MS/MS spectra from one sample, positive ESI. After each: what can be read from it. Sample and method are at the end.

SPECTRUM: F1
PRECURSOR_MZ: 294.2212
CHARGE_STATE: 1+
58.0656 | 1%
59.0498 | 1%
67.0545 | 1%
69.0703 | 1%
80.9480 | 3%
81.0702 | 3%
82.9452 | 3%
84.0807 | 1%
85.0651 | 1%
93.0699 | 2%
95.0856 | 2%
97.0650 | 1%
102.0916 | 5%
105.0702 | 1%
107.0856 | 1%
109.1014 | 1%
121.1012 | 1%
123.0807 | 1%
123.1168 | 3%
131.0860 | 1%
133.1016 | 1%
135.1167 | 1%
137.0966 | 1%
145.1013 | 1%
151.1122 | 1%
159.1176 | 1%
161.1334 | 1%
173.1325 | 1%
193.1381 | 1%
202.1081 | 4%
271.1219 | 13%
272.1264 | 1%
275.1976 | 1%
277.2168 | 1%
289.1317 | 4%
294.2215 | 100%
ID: Ion formula probably C21H28N+. A better scan would help confirm this. tR 198 s.

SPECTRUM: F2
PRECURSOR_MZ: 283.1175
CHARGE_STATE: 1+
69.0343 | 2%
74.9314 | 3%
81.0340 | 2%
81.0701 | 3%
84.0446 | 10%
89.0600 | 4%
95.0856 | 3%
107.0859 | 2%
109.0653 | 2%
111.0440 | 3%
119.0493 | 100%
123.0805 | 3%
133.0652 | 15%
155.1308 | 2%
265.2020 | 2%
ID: C14H19O6+; most likely C14H18O6 as [M+H]+. No structure assigned. Class: Benzene and substituted derivatives. tR 202 s.
Assigned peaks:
m/z 119.0493 C8H7O+
m/z 133.0652 C9H9O+

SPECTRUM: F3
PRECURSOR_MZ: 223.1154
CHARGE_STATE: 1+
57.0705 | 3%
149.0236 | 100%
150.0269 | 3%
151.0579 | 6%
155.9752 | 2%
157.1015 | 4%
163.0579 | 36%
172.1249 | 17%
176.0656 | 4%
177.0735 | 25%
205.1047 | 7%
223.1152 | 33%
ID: Ion formula C13H19OS+; adduct and structure open. A better scan would help confirm this. tR 192 s.

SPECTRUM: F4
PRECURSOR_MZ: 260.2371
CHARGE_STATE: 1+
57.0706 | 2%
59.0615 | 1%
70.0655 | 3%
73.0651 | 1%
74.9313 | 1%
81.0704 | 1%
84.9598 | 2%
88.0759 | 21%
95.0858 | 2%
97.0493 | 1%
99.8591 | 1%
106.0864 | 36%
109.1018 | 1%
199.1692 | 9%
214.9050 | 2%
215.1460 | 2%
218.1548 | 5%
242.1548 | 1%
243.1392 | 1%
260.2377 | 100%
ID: Ion formula probably C18H30N+. A better scan would help confirm this. tR 200 s.

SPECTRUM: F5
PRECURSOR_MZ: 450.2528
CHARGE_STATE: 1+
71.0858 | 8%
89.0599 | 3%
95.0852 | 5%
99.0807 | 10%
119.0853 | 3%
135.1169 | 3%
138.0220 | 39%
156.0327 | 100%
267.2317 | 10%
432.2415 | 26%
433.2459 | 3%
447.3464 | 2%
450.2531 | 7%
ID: Mass differences fit H2O to 432.2415. Small ions: 99.0807 C6H11O+, 71.0858 C5H11+. Formula candidates: C21H40NO7S+ (94% of fragment height). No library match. tR 207 s.

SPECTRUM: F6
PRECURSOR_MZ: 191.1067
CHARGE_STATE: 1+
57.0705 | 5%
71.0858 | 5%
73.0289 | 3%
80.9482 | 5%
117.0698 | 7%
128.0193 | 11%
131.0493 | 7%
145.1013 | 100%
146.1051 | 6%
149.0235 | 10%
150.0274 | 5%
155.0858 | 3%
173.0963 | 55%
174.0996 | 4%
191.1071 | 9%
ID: [M+H]+ of C12H14O2, probably Butylphthalide, CCCCC1OC(=O)c2ccccc21. Class: Benzofurans. tR 211 s.
Assigned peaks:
m/z 57.0705 C4H9+
m/z 71.0858 C5H11+
m/z 117.0698 C9H9+ (loss of C3H6O2)
m/z 131.0493 C9H7O+ (loss of C3H8O)
m/z 145.1013 C11H13+ (loss of CH2O2)
m/z 173.0963 C12H13O+ (loss of H2O)
m/z 191.1071 C12H15O2+ precursor
Structure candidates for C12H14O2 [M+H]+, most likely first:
Butylphthalide, CCCCC1OC(=O)c2ccccc21: 0.72
none of these: 0.28

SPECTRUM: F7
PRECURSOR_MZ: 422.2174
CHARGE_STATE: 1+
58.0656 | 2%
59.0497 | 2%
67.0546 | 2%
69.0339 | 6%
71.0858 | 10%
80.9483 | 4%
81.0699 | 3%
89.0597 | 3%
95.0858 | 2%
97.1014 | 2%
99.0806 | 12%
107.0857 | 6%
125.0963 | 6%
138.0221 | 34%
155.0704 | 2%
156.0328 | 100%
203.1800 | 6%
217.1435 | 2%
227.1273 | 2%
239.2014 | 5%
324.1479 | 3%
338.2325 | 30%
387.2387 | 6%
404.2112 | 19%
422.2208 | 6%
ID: Small ions: 107.0857 C8H11+, 71.0858 C5H11+, 69.0339 C4H5O+. No confident formula. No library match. tR 185 s.

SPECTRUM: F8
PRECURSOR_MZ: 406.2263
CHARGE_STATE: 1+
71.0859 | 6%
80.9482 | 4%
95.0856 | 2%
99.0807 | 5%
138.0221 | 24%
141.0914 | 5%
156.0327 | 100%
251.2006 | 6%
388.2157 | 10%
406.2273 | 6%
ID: Mass differences fit H2O to 388.2157. Small ions: 99.0807 C6H11O+, 71.0859 C5H11+. Formula candidates: C19H36NO6S+ (93% of fragment height). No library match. tR 191 s.

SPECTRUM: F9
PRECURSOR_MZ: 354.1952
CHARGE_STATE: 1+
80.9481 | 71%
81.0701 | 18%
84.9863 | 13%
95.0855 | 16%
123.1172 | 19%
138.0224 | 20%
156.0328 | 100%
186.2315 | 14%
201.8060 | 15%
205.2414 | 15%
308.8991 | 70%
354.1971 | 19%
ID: Small ions: 123.1172 C9H15+, 95.0855 C7H11+, 81.0701 C6H9+. No confident formula. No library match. tR 195 s.

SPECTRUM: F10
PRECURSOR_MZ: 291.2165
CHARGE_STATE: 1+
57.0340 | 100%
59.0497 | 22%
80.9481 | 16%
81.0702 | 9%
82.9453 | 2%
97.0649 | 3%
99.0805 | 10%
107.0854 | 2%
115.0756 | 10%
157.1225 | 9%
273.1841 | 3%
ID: C15H31O5+; most likely C15H30O5 as [M+H]+. No structure assigned. Class: Organooxygen compounds. tR 187 s.
Assigned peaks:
m/z 57.0340 C3H5O+
m/z 59.0497 C3H7O+
m/z 81.0702 C6H9+
m/z 99.0805 C6H11O+
m/z 115.0756 C6H11O2+
m/z 157.1225 C9H17O2+
Structure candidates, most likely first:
C=CCOCC(C)OCC(C)OCC(C)OCC(C)O as [M+H]+: 0.34
2-[2-[2-(2-prop-2-enoxypropoxy)propoxy]propoxy]propan-1-ol, C=CCOC(C)COC(C)COC(C)COC(C)CO as [M+H]+: 0.12
PPG (5), CC(O)COC(C)COC(C)COC(C)COC(C)CO as [M+H-H2O]+: 0.07
none of these: 0.47

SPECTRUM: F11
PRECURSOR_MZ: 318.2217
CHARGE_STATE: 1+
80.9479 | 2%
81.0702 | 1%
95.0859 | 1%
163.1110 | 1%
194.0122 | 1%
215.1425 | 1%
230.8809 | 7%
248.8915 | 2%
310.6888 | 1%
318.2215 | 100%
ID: Ion formula probably C23H28N+. This ion alone may not settle the call. tR 200 s.

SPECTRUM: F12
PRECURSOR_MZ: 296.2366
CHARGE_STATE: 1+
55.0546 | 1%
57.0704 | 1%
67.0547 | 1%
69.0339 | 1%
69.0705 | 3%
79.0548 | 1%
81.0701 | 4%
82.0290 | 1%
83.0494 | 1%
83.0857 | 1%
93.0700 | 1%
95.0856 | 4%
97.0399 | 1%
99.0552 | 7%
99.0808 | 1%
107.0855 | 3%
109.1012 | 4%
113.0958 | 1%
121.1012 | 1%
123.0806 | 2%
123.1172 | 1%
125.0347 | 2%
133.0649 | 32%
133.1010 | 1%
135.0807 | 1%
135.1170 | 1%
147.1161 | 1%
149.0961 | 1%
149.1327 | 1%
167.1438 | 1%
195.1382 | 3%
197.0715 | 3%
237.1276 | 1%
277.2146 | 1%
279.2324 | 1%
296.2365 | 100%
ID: Small ions: 109.1012 C8H13+, 107.0855 C8H11+, 95.0856 C7H11+, 81.0701 C6H9+, 69.0705 C5H9+. No confident formula. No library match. tR 210 s.

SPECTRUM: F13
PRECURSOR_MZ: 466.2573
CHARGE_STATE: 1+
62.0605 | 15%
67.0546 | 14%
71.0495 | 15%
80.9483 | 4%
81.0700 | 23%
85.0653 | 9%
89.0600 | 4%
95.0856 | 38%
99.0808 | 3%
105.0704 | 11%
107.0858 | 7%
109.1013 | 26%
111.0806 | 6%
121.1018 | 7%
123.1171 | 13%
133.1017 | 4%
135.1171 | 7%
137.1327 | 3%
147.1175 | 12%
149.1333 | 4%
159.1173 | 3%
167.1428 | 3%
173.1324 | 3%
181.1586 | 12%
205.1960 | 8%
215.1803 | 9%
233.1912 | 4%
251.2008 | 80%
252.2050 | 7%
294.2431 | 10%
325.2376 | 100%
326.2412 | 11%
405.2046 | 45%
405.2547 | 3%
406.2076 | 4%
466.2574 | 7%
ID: Probably PE 16:1, C21H40NO8P, as [M+H]+. tR 193 s.
Assigned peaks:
m/z 62.0605 C2H8NO+
m/z 67.0546 C5H7+
m/z 71.0495 C4H7O+
m/z 81.0700 C6H9+
m/z 85.0653 C5H9O+
m/z 95.0856 C7H11+
m/z 105.0704 C8H9+
m/z 107.0858 C8H11+
m/z 109.1013 C8H13+
m/z 111.0806 C7H11O+
m/z 121.1018 C9H13+
m/z 123.1171 C9H15+
m/z 133.1017 C10H13+
m/z 135.1171 C10H15+
m/z 147.1175 C11H15+
m/z 181.1586 C12H21O+
m/z 205.1960 C15H25+
m/z 215.1803 C16H23+
m/z 233.1912 C16H25O+
m/z 251.2008 C16H27O2+
m/z 294.2431 C18H32NO2+
m/z 325.2376 C19H33O4+
m/z 405.2046 C19H34O7P+ (loss of C2H7NO)
m/z 466.2574 C21H41NO8P+ precursor

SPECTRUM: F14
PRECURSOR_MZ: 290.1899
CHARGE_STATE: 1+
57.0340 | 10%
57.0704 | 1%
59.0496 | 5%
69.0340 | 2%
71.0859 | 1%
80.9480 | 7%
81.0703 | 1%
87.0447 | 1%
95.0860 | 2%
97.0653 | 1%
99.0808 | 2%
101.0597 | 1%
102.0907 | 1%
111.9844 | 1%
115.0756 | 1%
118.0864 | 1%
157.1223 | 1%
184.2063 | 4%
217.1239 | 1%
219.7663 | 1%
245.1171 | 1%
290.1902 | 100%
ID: Small ions: 118.0864 C5H12NO2+, 115.0756 C6H11O2+, 99.0808 C6H11O+, 97.0653 C6H9O+, 95.0860 C7H11+, 87.0447 C4H7O2+, 81.0703 C6H9+, 71.0859 C5H11+, 69.0340 C4H5O+, 59.0496 C3H7O+, 57.0704 C4H9+, 57.0340 C3H5O+. No confident formula. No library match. tR 185 s.

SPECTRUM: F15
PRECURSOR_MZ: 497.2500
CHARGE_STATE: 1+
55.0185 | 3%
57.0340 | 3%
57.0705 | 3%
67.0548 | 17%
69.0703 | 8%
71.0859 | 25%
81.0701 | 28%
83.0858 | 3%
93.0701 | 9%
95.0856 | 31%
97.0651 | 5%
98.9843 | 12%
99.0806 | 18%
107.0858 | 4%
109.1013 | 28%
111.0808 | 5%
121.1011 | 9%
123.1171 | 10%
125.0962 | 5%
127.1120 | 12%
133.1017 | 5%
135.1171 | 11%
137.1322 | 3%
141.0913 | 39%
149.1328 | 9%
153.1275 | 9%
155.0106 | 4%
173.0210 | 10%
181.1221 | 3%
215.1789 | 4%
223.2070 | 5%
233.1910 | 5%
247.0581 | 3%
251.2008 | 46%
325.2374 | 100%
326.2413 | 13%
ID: Small ions: 149.1328 C11H17+, 141.0913 C8H13O2+, 135.1171 C10H15+, 133.1017 C10H13+, 127.1120 C8H15O+, 123.1171 C9H15+, 121.1011 C9H13+, 109.1013 C8H13+, 97.0651 C6H9O+, 95.0856 C7H11+, 93.0701 C7H9+, 81.0701 C6H9+, 71.0859 C5H11+, 69.0703 C5H9+, 67.0548 C5H7+. Formula candidates: C27H38NaO7+ (100% of fragment height). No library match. tR 198 s.

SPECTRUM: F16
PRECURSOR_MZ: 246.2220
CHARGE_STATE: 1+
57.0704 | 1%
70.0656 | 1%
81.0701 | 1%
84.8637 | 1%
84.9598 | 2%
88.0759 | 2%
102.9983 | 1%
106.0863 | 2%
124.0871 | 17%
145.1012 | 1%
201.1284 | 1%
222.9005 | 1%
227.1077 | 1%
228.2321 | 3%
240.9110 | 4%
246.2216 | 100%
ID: Small ions: 145.1012 C11H13+, 70.0656 C4H8N+. No confident formula. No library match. tR 187 s.

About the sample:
Source given for the study: environmental samples
Mass spectrometer: Q Exactive
Preparation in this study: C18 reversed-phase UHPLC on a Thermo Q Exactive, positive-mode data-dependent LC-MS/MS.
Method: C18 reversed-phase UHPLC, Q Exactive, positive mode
Project: EMP 500 Metabolomics
